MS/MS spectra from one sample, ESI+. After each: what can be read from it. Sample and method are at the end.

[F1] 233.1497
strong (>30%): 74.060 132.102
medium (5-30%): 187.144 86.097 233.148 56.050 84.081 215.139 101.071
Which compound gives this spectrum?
C10H21N2O4+; most likely C10H20N2O4 as [M+H]+. No structure assigned. RT = 0.5 min.
Peak assignments: m/z 56.050 C3H6N+ | m/z 74.060 C3H8NO+ | m/z 84.081 C5H10N+ | m/z 86.097 C5H12N+ | m/z 101.071 C4H9N2O+ | m/z 132.102 C6H14NO2+ | m/z 187.144 C9H19N2O2+ (CH2O2 lost) | m/z 215.139 C10H19N2O3+ (H2O lost) | m/z 233.148 precursor
Candidates for C10H20N2O4 [M+H]+, with the chance of each: 0.30 Threonylleucine, CC(C)CC(NC(=O)C(N)C(C)O)C(=O)O | 0.10 Thr-Ile, CCC(C)C(NC(=O)C(N)C(C)O)C(=O)O | 0.60 other

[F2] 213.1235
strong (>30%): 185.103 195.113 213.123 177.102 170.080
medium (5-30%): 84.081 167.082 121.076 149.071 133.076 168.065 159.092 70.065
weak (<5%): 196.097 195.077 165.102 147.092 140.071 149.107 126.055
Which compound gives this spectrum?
C10H17N2O3+; most likely C10H16N2O3 as [M+H]+. No structure assigned. RT = 0.5 min

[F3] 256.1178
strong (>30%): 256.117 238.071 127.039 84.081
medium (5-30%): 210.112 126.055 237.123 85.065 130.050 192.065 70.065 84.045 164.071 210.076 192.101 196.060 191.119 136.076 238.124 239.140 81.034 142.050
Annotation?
Ion formula probably C12H18NO5+. RT = 0.5 min.
Peak assignments: m/z 70.065 C4H8N+ | m/z 81.034 C5H5O+ | m/z 84.045 C4H6NO+ | m/z 84.081 C5H10N+ | m/z 85.065 C5H9O+ | m/z 126.055 C6H8NO2+ | m/z 127.039 C6H7O3+ | m/z 130.050 C5H8NO3+ | m/z 136.076 C8H10NO+ | m/z 142.050 C6H8NO3+ | m/z 164.071 C9H10NO2+ (C3H8O3 lost) | m/z 192.065 C10H10NO3+ (C2H8O2 lost) | m/z 196.060 C9H10NO4+ (C3H8O lost) | m/z 210.076 C10H12NO4+ (C2H6O lost) | m/z 210.112 C11H16NO3+ (CH2O2 lost) | m/z 256.117 precursor

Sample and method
Source: Homo sapiens
Mass spectrometer: Q Exactive
Sample metadata: treatment: stored dry (no buffer); material: stool; method: C18 RP UHPLC positive, Q Exactive
Title: Neurogerm Core buffer-stored samples.
MassIVE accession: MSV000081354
